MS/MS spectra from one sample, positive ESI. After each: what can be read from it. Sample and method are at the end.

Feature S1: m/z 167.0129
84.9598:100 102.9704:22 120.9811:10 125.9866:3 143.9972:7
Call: Probably not a sample metabolite as such: calcium adduct ion, CaC5H7N2O2+. Retention 0.1 min.

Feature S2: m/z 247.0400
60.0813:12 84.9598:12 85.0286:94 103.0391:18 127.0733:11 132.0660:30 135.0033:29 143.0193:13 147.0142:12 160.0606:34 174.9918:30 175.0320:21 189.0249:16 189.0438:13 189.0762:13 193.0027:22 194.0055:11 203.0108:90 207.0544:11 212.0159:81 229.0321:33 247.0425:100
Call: By mass alone: 132.0660 C5H10NO3+, 103.0391 C4H7O3+, 85.0286 C4H5O2+. Possible markers: 85.0286 (the acylcarnitine marker). Retention 0.4 min.

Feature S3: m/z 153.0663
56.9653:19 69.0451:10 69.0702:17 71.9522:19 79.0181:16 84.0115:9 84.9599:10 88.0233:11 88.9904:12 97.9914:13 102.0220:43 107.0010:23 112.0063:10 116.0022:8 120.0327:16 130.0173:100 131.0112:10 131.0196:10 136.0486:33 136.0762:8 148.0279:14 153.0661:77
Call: By mass alone: 79.0181 C5H3O+, 69.0702 C5H9+, 69.0451 C3H5N2+. Retention 0.5 min.

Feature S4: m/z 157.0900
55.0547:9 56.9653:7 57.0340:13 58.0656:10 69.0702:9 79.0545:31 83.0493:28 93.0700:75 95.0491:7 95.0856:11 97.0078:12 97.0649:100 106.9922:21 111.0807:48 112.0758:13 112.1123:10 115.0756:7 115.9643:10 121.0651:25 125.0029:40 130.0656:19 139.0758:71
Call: By mass alone: 130.0656 C9H8N+. Possible markers: 130.0656 (indole methylene). Retention 1.1 min.

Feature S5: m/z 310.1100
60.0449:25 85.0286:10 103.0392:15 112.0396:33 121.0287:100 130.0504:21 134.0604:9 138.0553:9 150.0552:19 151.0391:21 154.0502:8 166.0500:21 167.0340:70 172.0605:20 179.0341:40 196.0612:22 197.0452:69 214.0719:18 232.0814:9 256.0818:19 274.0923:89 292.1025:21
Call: By mass alone: 154.0502 C7H8NO3+, 138.0553 C7H8NO2+, 130.0504 C5H8NO3+, 112.0396 C5H6NO2+, 103.0392 C4H7O3+, 85.0286 C4H5O2+, 60.0449 C2H6NO+. Retention 1.1 min.

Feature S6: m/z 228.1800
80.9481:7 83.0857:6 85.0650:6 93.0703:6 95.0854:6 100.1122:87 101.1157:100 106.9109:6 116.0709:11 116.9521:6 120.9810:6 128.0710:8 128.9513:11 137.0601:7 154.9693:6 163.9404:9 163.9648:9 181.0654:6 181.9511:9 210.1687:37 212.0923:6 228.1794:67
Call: Precursor loses H2O to 210.1687. By mass alone: 100.1122 C6H14N+, 83.0857 C6H11+. Retention 1.4 min.

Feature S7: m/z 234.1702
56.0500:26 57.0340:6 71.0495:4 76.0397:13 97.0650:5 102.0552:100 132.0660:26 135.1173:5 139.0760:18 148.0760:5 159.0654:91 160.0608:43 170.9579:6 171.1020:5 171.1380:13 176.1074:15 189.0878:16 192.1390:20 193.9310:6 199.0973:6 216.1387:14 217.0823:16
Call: Composition C11H24NO4+; not identified further. Retention 1.9 min.

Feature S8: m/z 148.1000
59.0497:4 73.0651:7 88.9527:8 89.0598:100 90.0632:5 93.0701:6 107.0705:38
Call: By mass alone: 93.0701 C7H9+. Retention 2.4 min.

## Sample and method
Source: Mus musculus
MS platform: Q Exactive
Sample: time: 10 weeks; material: blood plasma
Dataset: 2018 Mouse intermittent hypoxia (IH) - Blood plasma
